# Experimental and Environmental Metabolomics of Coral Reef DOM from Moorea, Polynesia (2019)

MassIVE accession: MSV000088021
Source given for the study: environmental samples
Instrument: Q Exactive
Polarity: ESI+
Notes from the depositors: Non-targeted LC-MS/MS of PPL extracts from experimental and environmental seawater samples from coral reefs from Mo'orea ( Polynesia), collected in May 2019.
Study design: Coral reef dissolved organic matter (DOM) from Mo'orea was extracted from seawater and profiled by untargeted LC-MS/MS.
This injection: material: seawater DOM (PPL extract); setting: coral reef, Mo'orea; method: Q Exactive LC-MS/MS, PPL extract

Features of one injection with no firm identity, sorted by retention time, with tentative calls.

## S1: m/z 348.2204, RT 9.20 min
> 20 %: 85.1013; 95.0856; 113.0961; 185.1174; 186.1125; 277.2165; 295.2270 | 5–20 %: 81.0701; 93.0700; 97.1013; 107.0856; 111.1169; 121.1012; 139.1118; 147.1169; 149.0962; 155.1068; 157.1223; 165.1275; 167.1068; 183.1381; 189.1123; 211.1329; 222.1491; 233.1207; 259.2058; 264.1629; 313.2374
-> Low-mass fragments fit 157.1223 C9H17O2+, 155.1068 C9H15O2+, 147.1169 C11H15+, 139.1118 C9H15O+, 121.1012 C9H13+, 113.0961 C7H13O+, 111.1169 C8H15+, 107.0856 C8H11+, 97.1013 C7H13+, 95.0856 C7H11+, 93.0700 C7H9+, 85.1013 C6H13+, 81.0701 C6H9+.

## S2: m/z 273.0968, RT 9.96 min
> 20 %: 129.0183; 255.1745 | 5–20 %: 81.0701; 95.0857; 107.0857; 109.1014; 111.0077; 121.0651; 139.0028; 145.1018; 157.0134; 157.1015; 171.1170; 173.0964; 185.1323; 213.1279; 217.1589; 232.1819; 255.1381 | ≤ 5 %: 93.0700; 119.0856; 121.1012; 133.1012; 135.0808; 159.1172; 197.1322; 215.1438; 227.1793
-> Ion formula probably C12H17O7+.
Annotated peaks: m/z 81.0701 C6H9+ | m/z 93.0700 C7H9+ | m/z 95.0857 C7H11+ | m/z 107.0857 C8H11+ | m/z 109.1014 C8H13+ | m/z 111.0077 C5H3O3+ | m/z 119.0856 C9H11+ | m/z 121.0651 C8H9O+ | m/z 121.1012 C9H13+ | m/z 129.0183 C5H5O4+ | m/z 133.1012 C10H13+ | m/z 135.0808 C9H11O+ | m/z 157.0134 C6H5O5+

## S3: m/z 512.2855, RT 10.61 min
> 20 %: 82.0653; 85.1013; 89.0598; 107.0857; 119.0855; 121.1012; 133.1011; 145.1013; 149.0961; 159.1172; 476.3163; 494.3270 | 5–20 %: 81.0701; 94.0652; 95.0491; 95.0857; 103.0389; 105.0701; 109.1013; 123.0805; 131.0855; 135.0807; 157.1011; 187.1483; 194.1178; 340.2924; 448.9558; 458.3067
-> Ion formula probably C26H42NO9+.
Annotated peaks: m/z 81.0701 C6H9+ | m/z 82.0653 C5H8N+ | m/z 85.1013 C6H13+ | m/z 89.0598 C4H9O2+ | m/z 94.0652 C6H8N+ | m/z 95.0491 C6H7O+ | m/z 95.0857 C7H11+ | m/z 103.0389 C4H7O3+ | m/z 105.0701 C8H9+ | m/z 107.0857 C8H11+ | m/z 109.1013 C8H13+ | m/z 119.0855 C9H11+ | m/z 121.1012 C9H13+ | m/z 123.0805 C8H11O+ | m/z 131.0855 C10H11+ | m/z 133.1011 C10H13+ | m/z 135.0807 C9H11O+ | m/z 145.1013 C11H13+ | m/z 149.0961 C10H13O+ | m/z 157.1011 C12H13+ | m/z 159.1172 C12H15+ | m/z 187.1483 C14H19+ | m/z 194.1178 C11H16NO2+

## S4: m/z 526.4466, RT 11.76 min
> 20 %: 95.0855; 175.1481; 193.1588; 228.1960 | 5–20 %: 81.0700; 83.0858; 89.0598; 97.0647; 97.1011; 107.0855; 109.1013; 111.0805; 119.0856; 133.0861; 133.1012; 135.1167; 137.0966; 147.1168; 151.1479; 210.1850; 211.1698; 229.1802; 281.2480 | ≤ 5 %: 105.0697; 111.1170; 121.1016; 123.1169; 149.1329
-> Ion formula probably C31H60NO5+. The call may need more than this one scan.
Annotated peaks: m/z 81.0700 C6H9+ | m/z 83.0858 C6H11+ | m/z 95.0855 C7H11+ | m/z 97.0647 C6H9O+ | m/z 97.1011 C7H13+ | m/z 105.0697 C8H9+ | m/z 107.0855 C8H11+ | m/z 109.1013 C8H13+ | m/z 111.0805 C7H11O+ | m/z 111.1170 C8H15+ | m/z 119.0856 C9H11+ | m/z 121.1016 C9H13+ | m/z 123.1169 C9H15+ | m/z 133.1012 C10H13+ | m/z 135.1167 C10H15+ | m/z 137.0966 C9H13O+ | m/z 147.1168 C11H15+ | m/z 149.1329 C11H17+ | m/z 151.1479 C11H19+ | m/z 175.1481 C13H19+ | m/z 193.1588 C13H21O+ | m/z 210.1850 C13H24NO+ | m/z 211.1698 C13H23O2+ | m/z 228.1960 C13H26NO2+ | m/z 229.1802 C13H25O3+ | m/z 281.2480 C18H33O2+
